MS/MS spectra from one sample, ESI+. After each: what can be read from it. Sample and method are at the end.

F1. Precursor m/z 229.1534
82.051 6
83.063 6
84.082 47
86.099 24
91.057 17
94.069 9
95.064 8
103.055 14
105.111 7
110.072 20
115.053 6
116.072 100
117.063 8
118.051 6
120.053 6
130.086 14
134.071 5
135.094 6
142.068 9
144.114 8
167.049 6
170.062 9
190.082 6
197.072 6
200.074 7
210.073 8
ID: Ion formula probably C11H21N2O3+. This spectrum alone may not be enough to confirm it. Eluted at 2.4 min.

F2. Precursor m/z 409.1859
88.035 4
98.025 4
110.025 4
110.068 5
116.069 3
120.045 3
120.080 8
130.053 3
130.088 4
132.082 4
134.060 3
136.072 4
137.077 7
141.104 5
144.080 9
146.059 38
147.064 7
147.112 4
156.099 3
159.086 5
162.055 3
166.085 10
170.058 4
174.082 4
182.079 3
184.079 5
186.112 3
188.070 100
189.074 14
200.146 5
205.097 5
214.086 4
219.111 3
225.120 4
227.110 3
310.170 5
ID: Likely formula C22H24N4O4 ([M+H]+, ion C22H25N4O4+). Estimated probability 0.80. Eluted at 2.2 min.
Peak assignments: m/z 214.086 C13H12NO2+; m/z 205.097 C11H13N2O2+; m/z 188.070 C11H10NO2+; m/z 146.059 C9H8NO+; m/z 136.072 C3H10N3O3+; m/z 120.080 C8H10N+

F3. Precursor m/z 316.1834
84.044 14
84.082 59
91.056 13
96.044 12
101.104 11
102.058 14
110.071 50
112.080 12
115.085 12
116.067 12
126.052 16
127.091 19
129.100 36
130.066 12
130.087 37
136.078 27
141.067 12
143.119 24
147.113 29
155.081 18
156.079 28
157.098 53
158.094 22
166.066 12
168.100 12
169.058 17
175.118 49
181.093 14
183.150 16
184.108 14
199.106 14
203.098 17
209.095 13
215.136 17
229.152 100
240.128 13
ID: Ion formula probably C14H26N3O5+. A better scan would help confirm this. Eluted at 2.5 min.

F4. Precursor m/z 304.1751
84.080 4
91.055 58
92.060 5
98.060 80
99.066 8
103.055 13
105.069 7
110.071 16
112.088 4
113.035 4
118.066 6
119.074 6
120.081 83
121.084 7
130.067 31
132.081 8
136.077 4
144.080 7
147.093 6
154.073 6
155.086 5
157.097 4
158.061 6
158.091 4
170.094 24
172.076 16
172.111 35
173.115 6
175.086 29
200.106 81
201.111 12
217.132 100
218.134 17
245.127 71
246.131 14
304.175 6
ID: [M+H]+ of C15H21N5O2; probably N=C(N)NCCCC1NC(=O)C(Cc2ccccc2)NC1=O or a near isomer. Likely class: Carboxylic acids and derivatives. Estimated probability 0.76. Eluted at 2.4 min.
Peak assignments: m/z 304.175 precursor; m/z 217.132 C11H15N5+•; m/z 200.106 C13H14NO+; m/z 175.086 C10H11N2O+; m/z 172.076 C11H10NO+; m/z 158.061 C10H8NO+; m/z 155.086 C12H11+; m/z 154.073 C5H8N5O+; m/z 147.093 C9H11N2+; m/z 144.080 C10H10N+; m/z 132.081 C9H10N+; m/z 120.081 C8H10N+; m/z 118.066 C8H8N+; m/z 113.035 C4H5N2O2+; m/z 110.071 C5H8N3+; m/z 105.069 C8H9+; m/z 103.055 C8H7+; m/z 98.060 C5H8NO+; m/z 91.055 C7H7+; m/z 84.080 C5H10N+
Ranked candidates for C15H21N5O2 [M+H]+: N=C(N)NCCCC1NC(=O)C(Cc2ccccc2)NC1=O, p=76%; something else, p=24%

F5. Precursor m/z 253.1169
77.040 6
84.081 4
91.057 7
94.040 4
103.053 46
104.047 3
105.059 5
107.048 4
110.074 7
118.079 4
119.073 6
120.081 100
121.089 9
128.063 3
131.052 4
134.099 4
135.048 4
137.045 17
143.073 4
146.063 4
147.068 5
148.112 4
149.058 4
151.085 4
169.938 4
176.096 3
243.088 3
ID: [M+H]+ of C12H16N2O4; probably H-Phe-Ser-OH, NC(Cc1ccccc1)C(=O)NC(CO)C(=O)O or a near isomer. Likely class: Carboxylic acids and derivatives. Estimated probability 0.70. Eluted at 1.7 min.
Peak assignments: m/z 120.081 C8H10N+; m/z 103.053 C8H7+
Ranked candidates for C12H16N2O4 [M+H]+: H-Phe-Ser-OH, NC(Cc1ccccc1)C(=O)NC(CO)C(=O)O, p=70%; something else, p=30%

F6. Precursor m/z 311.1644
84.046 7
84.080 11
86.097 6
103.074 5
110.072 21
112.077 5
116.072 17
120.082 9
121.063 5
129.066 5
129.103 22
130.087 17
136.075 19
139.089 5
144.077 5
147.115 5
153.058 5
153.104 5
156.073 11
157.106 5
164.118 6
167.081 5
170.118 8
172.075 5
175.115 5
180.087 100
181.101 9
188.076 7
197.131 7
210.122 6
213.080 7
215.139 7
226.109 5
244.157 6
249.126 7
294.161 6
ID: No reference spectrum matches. No confident formula. Fragments with one fitting formula: 130.087 C6H12NO2+, 86.097 C5H12N+, 84.080 C5H10N+. Eluted at 2.3 min.

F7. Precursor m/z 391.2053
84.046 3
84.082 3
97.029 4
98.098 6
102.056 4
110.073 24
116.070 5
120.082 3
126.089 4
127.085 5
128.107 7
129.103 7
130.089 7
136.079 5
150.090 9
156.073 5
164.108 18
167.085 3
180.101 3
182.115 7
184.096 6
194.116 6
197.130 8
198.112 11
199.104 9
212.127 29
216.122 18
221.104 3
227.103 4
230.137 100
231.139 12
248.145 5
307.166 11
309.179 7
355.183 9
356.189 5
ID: Ion formula C17H31N2O8+; adduct and structure open. A better scan would help confirm this. Eluted at 2.5 min.

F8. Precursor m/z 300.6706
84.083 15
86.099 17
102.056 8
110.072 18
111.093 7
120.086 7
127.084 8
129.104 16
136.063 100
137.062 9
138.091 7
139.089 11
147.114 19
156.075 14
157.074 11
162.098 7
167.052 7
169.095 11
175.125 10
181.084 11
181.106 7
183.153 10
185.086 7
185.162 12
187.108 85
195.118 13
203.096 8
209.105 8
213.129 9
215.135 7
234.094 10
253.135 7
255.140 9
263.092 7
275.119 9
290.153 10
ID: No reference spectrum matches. No confident formula. Eluted at 2.3 min.

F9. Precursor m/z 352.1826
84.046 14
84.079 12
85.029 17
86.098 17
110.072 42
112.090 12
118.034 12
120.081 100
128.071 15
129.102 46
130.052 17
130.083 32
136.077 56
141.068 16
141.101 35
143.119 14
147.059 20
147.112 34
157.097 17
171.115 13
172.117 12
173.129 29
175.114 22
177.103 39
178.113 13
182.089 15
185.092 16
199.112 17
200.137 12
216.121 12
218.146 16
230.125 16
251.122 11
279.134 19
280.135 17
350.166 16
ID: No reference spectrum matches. No confident formula. Fragments with one fitting formula: 147.112 C6H15N2O2+, 143.119 C7H15N2O+, 136.077 C8H10NO+, 128.071 C6H10NO2+, 120.081 C8H10N+, 85.029 C4H5O2+. Possible markers: 136.077 (tyrosine immonium), 120.081 (phenylalanine immonium). Eluted at 2.4 min.

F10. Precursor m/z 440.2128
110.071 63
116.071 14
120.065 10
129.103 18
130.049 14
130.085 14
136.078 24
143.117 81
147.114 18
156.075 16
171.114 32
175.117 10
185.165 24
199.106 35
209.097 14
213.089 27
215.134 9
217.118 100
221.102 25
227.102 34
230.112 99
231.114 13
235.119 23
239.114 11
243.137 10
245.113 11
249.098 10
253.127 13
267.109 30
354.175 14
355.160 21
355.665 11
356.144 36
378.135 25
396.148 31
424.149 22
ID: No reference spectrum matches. No confident formula. Fragments with one fitting formula: 129.103 C6H13N2O+, 120.065 C4H10NO3+, 116.071 C5H10NO2+. Eluted at 2.4 min.

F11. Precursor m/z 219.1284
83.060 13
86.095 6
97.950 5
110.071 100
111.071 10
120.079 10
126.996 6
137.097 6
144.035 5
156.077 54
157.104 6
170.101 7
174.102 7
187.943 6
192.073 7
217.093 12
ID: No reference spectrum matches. No confident formula. Fragments with one fitting formula: 83.060 C4H7N2+. Eluted at 2.1 min.

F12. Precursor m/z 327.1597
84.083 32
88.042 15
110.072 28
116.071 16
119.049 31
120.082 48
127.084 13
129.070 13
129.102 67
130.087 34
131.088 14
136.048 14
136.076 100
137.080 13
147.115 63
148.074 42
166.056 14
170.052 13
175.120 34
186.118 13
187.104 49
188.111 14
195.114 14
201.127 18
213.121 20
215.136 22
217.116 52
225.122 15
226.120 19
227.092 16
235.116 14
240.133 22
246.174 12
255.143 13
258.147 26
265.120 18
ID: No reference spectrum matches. No confident formula. Fragments with one fitting formula: 130.087 C6H12NO2+, 129.070 C10H9+, 116.071 C5H10NO2+. Eluted at 2.5 min.

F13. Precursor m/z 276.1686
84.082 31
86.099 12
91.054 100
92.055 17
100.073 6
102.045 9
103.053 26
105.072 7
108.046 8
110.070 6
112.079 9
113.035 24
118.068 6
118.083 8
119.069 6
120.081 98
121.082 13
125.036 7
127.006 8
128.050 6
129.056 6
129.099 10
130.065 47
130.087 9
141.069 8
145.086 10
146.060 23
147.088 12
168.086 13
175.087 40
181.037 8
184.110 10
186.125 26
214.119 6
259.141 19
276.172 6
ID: Likely formula C15H21N3O2 ([M+H]+, ion C15H22N3O2+). Likely class: Carboxylic acids and derivatives. Estimated probability 0.90. Eluted at 1.9 min.
Peak assignments: m/z 276.172 precursor; m/z 175.087 C10H11N2O+; m/z 146.060 C9H8NO+; m/z 130.087 C6H12NO2+; m/z 130.065 C9H8N+; m/z 128.050 C9H6N+; m/z 120.081 C8H10N+; m/z 113.035 C4H5N2O2+; m/z 103.053 C8H7+; m/z 91.054 C7H7+
Ranked candidates for C15H21N3O2 [M+H]+: 3-(4-aminobutyl)-6-benzylpiperazine-2,5-dione, NCCCCC1NC(=O)C(Cc2ccccc2)NC1=O, p=17%; CC(C)(N)CC1NC(=O)C(Cc2ccccc2)NC1=O (in silico), p=5%; something else, p=78%

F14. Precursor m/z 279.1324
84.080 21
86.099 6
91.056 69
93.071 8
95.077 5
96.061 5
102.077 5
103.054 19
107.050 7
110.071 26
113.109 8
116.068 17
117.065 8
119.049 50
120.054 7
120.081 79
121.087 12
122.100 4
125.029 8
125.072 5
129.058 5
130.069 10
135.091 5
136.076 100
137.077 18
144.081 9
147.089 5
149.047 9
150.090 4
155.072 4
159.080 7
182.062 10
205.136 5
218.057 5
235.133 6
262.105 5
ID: Likely formula C14H18N2O4 ([M+H]+, ion C14H19N2O4+). A better scan would help confirm this. Estimated probability 0.75. Eluted at 2.2 min.
Peak assignments: m/z 159.080 C11H11O+; m/z 144.081 C10H10N+; m/z 136.076 C8H10NO+; m/z 135.091 C8H11N2+; m/z 125.072 C6H9N2O+; m/z 120.081 C8H10N+; m/z 119.049 C8H7O+; m/z 107.050 C7H7O+; m/z 103.054 C8H7+; m/z 93.071 C7H9+

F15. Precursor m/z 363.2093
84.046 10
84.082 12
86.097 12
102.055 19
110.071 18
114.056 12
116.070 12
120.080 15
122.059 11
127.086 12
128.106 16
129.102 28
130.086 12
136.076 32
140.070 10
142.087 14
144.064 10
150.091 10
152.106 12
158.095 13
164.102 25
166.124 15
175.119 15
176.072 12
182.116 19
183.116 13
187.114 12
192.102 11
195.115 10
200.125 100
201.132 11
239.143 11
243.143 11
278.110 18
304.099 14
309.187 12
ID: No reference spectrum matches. No confident formula. Fragments with one fitting formula: 136.076 C8H10NO+, 116.070 C5H10NO2+, 114.056 C5H8NO2+, 110.071 C5H8N3+, 102.055 C4H8NO2+, 86.097 C5H12N+, 84.082 C5H10N+. Possible markers: 136.076 (tyrosine immonium), 110.071 (histidine immonium). Eluted at 2.4 min.

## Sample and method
Organism: Mus musculus
Mass spectrometer: maXis 4G
Material: caecum
Extract: methanol-water (7:3)
Treatment: glycocholic acid gavage
Project: Bile acids gavage experiment
